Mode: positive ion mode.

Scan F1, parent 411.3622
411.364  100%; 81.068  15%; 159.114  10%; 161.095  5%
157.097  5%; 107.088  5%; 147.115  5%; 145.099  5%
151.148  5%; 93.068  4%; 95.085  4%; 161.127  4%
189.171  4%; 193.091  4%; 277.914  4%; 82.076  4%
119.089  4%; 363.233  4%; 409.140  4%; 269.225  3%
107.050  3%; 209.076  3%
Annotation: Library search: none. Formula: undetermined. Low-mass fragments fit 151.148 C11H19+, 95.085 C7H11+. Observed at 543 s.

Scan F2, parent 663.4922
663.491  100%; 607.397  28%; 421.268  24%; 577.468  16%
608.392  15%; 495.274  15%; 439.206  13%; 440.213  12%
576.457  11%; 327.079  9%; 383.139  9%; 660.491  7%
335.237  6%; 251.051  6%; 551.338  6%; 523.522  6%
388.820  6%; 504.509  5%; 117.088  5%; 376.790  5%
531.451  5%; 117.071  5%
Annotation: Ion formula C36H68N2NaO7+; adduct and structure open. Another ion of the same compound would help confirm this. Observed at 543 s.

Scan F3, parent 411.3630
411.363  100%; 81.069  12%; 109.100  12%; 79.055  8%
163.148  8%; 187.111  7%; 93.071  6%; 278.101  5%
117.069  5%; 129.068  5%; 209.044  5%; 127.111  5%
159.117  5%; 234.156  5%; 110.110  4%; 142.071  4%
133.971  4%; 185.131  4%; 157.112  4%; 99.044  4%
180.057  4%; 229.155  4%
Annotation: Best ion formula, uncertain: C29H47O+. A better scan would help confirm this. Observed at 544 s.

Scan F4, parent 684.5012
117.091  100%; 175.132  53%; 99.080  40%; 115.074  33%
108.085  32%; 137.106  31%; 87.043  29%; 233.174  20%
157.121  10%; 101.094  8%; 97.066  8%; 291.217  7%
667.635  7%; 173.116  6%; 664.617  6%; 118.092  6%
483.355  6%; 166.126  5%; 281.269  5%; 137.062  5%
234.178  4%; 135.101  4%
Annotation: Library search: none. Formula: undetermined. Low-mass fragments fit 117.091 C6H13O2+, 99.080 C6H11O+. Observed at 551 s.

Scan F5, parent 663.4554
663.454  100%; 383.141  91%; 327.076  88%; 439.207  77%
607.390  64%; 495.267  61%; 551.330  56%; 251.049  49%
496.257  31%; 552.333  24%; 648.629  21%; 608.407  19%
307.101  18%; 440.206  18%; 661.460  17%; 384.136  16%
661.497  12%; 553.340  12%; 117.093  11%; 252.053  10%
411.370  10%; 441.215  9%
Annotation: Best ion formula, uncertain: C42H64O4P+. Likely class: Organic phosphoric acids and derivatives. Observed at 551 s.
Candidates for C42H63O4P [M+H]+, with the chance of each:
Tris(2,4-di-tert-butylphenyl)phosphate, CC(C)(C)c1ccc(OP(=O)(Oc2ccc(C(C)(C)C)cc2C(C)(C)C)Oc2ccc(C(C)(C)C)cc2C(C)(C)C)c(C(C)(C)C)c1 0.32
none of these 0.68
Fragment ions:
663.454: C42H64O4P+ precursor
607.390: C38H56O4P+ (C4H8 lost)
553.340: C34H50O4P+ (C8H14 lost)
551.330: C34H48O4P+ (C8H16 lost)
383.141: C22H24O4P+
327.076: C18H16O4P+

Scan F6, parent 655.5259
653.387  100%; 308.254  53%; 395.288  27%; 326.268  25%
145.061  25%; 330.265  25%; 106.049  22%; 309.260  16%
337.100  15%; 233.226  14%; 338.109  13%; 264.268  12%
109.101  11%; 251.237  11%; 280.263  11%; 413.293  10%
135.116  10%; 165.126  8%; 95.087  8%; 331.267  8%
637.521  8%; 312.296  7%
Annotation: Ion formula C37H71N2O7+; adduct and structure open. Observed at 552 s.

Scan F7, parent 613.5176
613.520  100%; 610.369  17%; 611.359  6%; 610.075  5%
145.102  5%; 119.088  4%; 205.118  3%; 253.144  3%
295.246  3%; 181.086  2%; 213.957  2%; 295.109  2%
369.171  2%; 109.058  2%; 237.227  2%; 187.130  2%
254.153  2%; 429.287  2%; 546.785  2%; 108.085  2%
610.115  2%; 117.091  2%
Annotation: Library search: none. Formula: undetermined. Low-mass fragments fit 117.091 C6H13O2+. Observed at 553 s.

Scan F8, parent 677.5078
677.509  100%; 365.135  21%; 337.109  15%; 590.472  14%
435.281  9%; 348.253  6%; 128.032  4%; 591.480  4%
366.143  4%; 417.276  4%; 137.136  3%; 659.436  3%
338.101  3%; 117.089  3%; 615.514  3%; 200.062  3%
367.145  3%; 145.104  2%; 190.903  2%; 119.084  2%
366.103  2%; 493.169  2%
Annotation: Ion formula C37H70N2NaO7+; adduct and structure open. Another ion of the same compound would help confirm this. Observed at 554 s.

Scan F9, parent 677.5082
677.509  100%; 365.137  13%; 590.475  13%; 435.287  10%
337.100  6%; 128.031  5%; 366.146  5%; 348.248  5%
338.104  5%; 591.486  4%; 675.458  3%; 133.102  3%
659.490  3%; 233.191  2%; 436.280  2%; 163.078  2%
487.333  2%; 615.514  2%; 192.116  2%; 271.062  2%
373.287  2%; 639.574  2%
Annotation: Best ion formula, uncertain: C37H70N2NaO7+. Another ion of the same compound would help confirm this. Observed at 555 s.

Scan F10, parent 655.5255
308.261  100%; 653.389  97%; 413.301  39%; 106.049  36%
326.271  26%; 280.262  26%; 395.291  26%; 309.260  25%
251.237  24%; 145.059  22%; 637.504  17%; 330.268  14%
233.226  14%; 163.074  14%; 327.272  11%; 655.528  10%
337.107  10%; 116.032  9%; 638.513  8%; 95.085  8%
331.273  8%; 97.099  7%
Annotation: Best ion formula, uncertain: C37H71N2O7+. A better scan would help confirm this. Observed at 556 s.

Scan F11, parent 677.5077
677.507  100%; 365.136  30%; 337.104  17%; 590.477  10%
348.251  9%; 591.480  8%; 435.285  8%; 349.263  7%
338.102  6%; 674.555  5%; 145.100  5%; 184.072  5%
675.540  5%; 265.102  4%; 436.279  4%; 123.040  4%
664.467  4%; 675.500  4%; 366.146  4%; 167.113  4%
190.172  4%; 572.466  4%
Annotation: Best ion formula, uncertain: C37H70N2NaO7+. Another ion of the same compound would help confirm this. Observed at 556 s.

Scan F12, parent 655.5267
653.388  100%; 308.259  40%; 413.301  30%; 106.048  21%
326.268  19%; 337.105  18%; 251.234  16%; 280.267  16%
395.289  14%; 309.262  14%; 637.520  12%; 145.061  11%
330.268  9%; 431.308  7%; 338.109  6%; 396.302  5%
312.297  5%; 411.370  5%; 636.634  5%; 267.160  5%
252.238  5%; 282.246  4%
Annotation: Best ion formula, uncertain: C37H71N2O7+. A better scan would help confirm this. Observed at 557 s.

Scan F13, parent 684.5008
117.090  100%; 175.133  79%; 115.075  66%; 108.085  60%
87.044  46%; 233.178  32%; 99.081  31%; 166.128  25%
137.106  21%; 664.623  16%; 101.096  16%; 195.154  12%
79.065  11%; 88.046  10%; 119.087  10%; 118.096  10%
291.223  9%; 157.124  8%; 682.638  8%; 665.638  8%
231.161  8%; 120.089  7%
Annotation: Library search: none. Formula: undetermined. Low-mass fragments fit 137.106 C8H13N2+, 115.075 C6H11O2+, 101.096 C6H13O+, 99.081 C6H11O+, 87.044 C4H7O2+. Observed at 558 s.

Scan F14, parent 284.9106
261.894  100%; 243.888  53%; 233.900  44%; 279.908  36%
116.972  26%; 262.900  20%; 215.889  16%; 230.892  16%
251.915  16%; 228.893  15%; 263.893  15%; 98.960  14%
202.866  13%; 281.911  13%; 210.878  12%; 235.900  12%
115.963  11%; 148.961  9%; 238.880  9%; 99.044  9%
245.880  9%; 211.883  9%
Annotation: Reads as inorganic or metal-containing ion. Observed at 558 s.

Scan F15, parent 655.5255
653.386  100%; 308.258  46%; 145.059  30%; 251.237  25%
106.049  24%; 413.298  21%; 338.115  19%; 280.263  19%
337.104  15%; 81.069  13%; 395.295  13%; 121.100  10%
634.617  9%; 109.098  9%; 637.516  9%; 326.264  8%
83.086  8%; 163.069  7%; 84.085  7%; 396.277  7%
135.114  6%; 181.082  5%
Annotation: Best ion formula, uncertain: C37H71N2O7+. A better scan would help confirm this. Observed at 558 s.

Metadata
Species: Homo sapiens
MS platform: maXis
Preparation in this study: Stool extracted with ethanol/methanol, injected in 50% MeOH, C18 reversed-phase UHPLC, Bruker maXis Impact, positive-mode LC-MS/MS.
Recent antibiotic use: <1 month
Material: stool
Extract: ethanol extraction
Dataset: CMI - UVA Fecal Metabolomics 10.11.2018
Keywords: CMI, GNPS, Fecal, Metabolomics
Accession: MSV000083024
